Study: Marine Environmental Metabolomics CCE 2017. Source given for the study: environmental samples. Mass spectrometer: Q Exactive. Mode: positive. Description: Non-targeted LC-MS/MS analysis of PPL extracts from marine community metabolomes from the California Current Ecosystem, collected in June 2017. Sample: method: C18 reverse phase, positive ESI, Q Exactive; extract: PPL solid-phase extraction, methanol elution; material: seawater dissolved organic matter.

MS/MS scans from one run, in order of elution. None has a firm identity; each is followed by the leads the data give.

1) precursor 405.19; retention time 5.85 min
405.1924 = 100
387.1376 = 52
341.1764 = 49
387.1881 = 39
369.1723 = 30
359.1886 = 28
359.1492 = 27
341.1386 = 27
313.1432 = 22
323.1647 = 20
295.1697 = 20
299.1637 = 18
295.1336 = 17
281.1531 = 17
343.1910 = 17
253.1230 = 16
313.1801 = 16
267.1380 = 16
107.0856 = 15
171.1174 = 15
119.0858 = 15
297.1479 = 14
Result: By mass alone: 171.1174 C13H15+, 119.0858 C9H11+, 107.0856 C8H11+. No formula scored well. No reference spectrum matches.

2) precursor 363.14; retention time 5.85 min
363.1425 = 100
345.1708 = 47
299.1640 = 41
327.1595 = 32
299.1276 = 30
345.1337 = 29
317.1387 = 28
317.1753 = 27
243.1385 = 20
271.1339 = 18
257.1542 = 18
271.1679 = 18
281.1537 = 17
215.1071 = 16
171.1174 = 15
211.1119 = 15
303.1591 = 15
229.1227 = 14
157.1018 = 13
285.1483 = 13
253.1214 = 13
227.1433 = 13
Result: By mass alone: 171.1174 C13H15+, 157.1018 C12H13+. No formula scored well. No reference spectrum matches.

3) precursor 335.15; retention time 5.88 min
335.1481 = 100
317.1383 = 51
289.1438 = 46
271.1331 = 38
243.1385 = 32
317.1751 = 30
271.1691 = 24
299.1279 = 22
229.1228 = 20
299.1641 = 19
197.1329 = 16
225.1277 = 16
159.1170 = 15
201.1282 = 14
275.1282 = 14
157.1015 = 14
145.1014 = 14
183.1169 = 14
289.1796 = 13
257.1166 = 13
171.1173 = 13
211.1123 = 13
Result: By mass alone: 171.1173 C13H15+, 159.1170 C12H15+, 157.1015 C12H13+, 145.1014 C11H13+. No formula scored well. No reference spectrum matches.

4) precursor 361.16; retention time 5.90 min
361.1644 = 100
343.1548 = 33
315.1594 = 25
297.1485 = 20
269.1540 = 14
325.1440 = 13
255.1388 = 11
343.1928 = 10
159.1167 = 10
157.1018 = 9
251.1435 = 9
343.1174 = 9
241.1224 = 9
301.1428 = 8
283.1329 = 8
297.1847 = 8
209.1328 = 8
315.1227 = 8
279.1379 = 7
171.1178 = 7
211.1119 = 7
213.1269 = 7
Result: By mass alone: 159.1167 C12H15+, 157.1018 C12H13+. No formula scored well. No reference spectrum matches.

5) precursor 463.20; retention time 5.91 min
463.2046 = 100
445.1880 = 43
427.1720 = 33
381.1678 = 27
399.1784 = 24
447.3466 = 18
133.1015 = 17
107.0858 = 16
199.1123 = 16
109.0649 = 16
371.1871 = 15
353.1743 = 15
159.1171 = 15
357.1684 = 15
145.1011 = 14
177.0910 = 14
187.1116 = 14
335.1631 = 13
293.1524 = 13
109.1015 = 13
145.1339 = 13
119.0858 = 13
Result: By mass alone: 159.1171 C12H15+, 145.1339 C7H17N2O+, 145.1011 C11H13+, 133.1015 C10H13+, 119.0858 C9H11+, 109.1015 C8H13+, 109.0649 C7H9O+, 107.0858 C8H11+. No formula scored well. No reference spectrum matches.

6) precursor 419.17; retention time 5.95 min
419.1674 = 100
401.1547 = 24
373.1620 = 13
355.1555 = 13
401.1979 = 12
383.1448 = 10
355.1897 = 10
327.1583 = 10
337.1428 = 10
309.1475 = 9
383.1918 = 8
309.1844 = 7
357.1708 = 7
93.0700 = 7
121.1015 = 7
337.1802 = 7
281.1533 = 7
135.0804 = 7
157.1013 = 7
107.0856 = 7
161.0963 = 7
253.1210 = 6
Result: By mass alone: 157.1013 C12H13+, 135.0804 C9H11O+, 121.1015 C9H13+, 107.0856 C8H11+, 93.0700 C7H9+. No formula scored well. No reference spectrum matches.

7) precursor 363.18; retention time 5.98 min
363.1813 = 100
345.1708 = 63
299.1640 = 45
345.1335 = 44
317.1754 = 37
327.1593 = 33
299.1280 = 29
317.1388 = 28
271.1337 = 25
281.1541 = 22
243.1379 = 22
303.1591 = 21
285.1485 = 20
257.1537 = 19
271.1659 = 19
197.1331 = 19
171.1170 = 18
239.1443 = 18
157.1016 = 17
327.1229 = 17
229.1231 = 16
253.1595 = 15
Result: By mass alone: 171.1170 C13H15+, 157.1016 C12H13+. No formula scored well. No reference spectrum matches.

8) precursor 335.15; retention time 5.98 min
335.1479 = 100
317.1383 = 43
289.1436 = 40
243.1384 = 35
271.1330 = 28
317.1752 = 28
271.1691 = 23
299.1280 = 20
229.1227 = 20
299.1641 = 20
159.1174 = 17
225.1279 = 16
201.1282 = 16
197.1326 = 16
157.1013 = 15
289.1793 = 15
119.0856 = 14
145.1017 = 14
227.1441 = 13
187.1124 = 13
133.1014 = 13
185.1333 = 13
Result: By mass alone: 159.1174 C12H15+, 157.1013 C12H13+, 145.1017 C11H13+, 133.1014 C10H13+, 119.0856 C9H11+. No formula scored well. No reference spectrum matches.

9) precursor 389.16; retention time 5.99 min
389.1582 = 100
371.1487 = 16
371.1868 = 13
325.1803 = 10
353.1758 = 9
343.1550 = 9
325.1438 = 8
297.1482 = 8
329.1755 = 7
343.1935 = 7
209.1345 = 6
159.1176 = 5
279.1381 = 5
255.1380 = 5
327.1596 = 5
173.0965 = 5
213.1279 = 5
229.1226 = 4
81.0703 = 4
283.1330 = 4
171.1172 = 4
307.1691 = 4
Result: By mass alone: 171.1172 C13H15+, 159.1176 C12H15+, 81.0703 C6H9+. No formula scored well. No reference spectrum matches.

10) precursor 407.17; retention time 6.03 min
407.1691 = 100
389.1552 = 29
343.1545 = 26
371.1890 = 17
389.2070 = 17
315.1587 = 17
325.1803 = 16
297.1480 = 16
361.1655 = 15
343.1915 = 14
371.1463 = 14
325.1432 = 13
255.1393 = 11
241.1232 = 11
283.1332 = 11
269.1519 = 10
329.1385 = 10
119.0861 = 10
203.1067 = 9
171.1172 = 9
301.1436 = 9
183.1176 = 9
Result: By mass alone: 171.1172 C13H15+, 119.0861 C9H11+. No formula scored well. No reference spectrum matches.

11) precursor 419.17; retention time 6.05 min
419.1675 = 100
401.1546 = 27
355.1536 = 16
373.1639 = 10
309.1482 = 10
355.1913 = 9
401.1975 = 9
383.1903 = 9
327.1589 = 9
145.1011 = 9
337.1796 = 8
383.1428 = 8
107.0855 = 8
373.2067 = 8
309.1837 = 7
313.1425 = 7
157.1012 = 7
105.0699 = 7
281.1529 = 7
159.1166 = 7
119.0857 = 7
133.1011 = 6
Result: By mass alone: 159.1166 C12H15+, 157.1012 C12H13+, 145.1011 C11H13+, 133.1011 C10H13+, 119.0857 C9H11+, 107.0855 C8H11+, 105.0699 C8H9+. No formula scored well. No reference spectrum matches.

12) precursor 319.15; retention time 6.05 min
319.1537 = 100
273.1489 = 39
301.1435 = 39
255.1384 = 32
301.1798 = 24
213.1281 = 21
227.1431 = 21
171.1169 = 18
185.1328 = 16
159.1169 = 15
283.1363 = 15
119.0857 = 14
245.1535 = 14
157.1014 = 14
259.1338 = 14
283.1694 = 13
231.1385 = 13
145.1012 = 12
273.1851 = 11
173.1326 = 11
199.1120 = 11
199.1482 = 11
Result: By mass alone: 173.1326 C13H17+, 159.1169 C12H15+, 157.1014 C12H13+, 145.1012 C11H13+, 119.0857 C9H11+. No formula scored well. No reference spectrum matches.

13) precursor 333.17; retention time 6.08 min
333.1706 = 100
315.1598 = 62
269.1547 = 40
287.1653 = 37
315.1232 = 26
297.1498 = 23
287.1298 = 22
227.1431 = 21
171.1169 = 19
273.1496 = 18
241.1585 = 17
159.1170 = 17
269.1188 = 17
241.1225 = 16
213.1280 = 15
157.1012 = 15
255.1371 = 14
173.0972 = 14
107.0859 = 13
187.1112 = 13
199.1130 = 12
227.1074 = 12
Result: By mass alone: 171.1169 C13H15+, 159.1170 C12H15+, 157.1012 C12H13+, 107.0859 C8H11+. No formula scored well. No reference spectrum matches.

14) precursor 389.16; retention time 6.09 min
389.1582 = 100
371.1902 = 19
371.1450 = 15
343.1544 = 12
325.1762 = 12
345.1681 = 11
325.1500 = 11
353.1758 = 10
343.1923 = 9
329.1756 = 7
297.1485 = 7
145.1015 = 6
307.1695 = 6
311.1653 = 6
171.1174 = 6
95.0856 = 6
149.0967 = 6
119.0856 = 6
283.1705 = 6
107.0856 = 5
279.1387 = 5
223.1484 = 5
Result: By mass alone: 171.1174 C13H15+, 149.0967 C10H13O+, 145.1015 C11H13+, 119.0856 C9H11+, 107.0856 C8H11+, 95.0856 C7H11+. No formula scored well. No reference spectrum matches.

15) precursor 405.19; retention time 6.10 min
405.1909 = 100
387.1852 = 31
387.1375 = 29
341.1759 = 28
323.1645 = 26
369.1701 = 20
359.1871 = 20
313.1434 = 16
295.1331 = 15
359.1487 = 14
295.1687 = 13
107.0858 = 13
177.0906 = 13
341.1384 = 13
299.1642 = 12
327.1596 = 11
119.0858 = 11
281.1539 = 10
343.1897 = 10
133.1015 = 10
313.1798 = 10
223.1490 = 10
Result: By mass alone: 133.1015 C10H13+, 119.0858 C9H11+, 107.0858 C8H11+. No formula scored well. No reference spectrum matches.

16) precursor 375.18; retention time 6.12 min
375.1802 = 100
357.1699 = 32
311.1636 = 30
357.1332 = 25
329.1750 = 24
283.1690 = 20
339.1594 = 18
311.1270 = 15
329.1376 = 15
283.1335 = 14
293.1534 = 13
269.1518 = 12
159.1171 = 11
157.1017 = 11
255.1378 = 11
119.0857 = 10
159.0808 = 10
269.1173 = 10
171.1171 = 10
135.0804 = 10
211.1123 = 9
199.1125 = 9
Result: By mass alone: 171.1171 C13H15+, 159.1171 C12H15+, 157.1017 C12H13+, 135.0804 C9H11O+, 119.0857 C9H11+. No formula scored well. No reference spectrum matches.

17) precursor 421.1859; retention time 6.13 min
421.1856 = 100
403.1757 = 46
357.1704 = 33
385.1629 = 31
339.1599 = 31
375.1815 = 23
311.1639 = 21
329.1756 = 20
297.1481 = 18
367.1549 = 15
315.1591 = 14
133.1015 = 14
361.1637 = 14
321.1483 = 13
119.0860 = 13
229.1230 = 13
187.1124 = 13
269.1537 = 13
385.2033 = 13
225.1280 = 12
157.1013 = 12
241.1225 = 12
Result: By mass alone: 157.1013 C12H13+, 133.1015 C10H13+, 119.0860 C9H11+. No formula scored well. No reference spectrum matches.

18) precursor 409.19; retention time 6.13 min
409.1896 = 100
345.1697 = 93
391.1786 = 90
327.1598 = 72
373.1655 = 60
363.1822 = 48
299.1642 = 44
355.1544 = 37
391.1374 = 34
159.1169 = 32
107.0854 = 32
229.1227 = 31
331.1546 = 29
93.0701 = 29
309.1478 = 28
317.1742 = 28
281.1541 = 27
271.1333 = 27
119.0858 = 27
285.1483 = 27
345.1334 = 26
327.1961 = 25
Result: Probably not a sample metabolite as such: calcium adduct ion, CaC17H36NO5Cl+.

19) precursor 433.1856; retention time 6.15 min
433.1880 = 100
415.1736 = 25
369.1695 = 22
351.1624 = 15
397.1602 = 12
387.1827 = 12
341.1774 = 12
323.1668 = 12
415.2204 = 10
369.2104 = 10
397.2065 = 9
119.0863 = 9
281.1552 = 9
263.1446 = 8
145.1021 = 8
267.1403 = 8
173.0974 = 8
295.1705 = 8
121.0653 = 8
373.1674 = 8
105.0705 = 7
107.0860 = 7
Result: By mass alone: 121.0653 C8H9O+, 107.0860 C8H11+, 105.0705 C8H9+. No formula scored well. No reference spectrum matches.

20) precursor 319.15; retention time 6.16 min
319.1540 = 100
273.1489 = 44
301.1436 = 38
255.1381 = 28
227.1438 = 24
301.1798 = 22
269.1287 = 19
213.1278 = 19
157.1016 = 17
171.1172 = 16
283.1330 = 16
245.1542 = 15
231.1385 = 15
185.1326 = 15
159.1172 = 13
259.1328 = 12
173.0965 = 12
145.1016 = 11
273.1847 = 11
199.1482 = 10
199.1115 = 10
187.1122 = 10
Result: By mass alone: 159.1172 C12H15+, 157.1016 C12H13+, 145.1016 C11H13+. No formula scored well. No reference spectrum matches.

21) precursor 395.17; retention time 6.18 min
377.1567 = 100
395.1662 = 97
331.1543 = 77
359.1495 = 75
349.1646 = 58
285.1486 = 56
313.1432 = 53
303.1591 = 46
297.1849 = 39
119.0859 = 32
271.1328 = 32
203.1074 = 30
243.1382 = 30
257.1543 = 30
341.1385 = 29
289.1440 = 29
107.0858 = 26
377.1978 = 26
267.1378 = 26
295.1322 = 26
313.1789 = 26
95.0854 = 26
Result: By mass alone: 119.0859 C9H11+, 107.0858 C8H11+, 95.0854 C7H11+. No formula scored well. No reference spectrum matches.

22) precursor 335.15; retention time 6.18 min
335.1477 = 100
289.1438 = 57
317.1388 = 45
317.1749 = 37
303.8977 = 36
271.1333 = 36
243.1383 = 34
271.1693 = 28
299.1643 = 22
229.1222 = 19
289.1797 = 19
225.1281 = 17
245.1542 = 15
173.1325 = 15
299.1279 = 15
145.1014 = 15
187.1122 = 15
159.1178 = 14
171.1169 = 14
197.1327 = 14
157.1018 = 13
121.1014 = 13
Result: By mass alone: 173.1325 C13H17+, 171.1169 C13H15+, 157.1018 C12H13+, 145.1014 C11H13+, 121.1014 C9H13+. No formula scored well. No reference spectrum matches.
